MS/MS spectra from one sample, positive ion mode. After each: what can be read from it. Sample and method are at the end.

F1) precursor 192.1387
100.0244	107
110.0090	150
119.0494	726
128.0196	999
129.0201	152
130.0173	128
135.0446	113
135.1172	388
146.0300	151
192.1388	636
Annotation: Ion formula probably C12H18NO+. Some main peaks are unassigned, so the spectrum may be mixed. tR 5.2 min.

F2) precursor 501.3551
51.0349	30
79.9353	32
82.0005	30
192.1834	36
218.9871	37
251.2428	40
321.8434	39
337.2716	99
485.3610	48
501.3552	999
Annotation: Composition C29H50NaO5+; not identified further. Another ion of the same compound would help confirm this. tR 5.2 min.

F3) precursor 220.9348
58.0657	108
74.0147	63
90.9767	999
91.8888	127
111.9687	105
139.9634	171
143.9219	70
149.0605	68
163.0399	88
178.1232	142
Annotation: Reads as inorganic or metal-containing ion. (p = 0.80). tR 5.2 min.

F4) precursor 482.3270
110.0602	549	C6H8NO+
145.1015	479	C11H13+
149.0965	159	C10H13O+
161.1327	169	C12H17+
309.2578	999	C23H33+
310.2617	194
337.2534	159	C24H33O+
339.2691	256	C24H35O+
355.2631	480	C24H35O2+
448.3224	238
Annotation: C30H44NO4+; most likely C30H43NO4 as [M+H]+. No structure assigned. Likely class: Steroids and steroid derivatives. (p = 0.74). tR 5.2 min.
Possible structures for C30H43NO4 [M+H]+ (probability): CC(CCC(=O)Nc1ccccc1O)C1CCC2C3CCC4CC(O)CCC4(C)C3CC(=O)C12C (in silico): 0.07; CC(CCC(=O)Nc1ccc(O)cc1)C1CCC2C3CCC4CC(O)CCC4(C)C3CC(=O)C12C (in silico): 0.06; other: 0.87

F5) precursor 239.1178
89.0598	140
90.9766	93
91.8895	136
100.1122	105
109.0650	74	C7H9O+
123.0807	105	C8H11O+
146.0603	298	C9H8NO+ (loss of C6H7N)
147.0685	267	C9H9NO+•
198.0919	87	C13H12NO+ (loss of C2H3N)
239.1180	999	precursor
Annotation: Ion formula probably C15H15N2O+. This scan alone may not settle the call. (p = 0.77). tR 5.2 min.

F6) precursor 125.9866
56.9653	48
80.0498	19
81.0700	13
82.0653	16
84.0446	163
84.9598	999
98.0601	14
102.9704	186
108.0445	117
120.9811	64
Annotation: Likely calcium adduct ion: CaC3H4NO2+. (p = 0.65). tR 5.2 min.

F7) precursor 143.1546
62.9295	124
72.0811	274	C4H10N+ (loss of C4H9N)
79.0181	56
84.9599	259
98.0966	123	C6H12N+ (loss of C2H7N)
100.1122	751	C6H14N+ (loss of C2H5N)
103.9557	228
114.1154	736
121.9664	999
143.1546	167	precursor
Annotation: C8H19N2+; most likely C8H18N2 as [M+H]+. No structure assigned. (p = 0.80). tR 5.2 min.

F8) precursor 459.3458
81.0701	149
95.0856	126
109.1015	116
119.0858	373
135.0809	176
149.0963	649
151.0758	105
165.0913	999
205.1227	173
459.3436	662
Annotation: By mass alone: 165.0913 C10H13O2+, 151.0758 C9H11O2+, 149.0963 C10H13O+, 135.0809 C9H11O+, 119.0858 C9H11+, 109.1015 C8H13+, 95.0856 C7H11+, 81.0701 C6H9+. tR 5.1 min.

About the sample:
Sample origin: Homo sapiens
Mass spectrometer: Q Exactive
Preparation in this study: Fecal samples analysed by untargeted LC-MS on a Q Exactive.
Material: feces
Clinical group: inflammatory bowel disease
Study: IBD Stool Samples Metabolomics
Tags: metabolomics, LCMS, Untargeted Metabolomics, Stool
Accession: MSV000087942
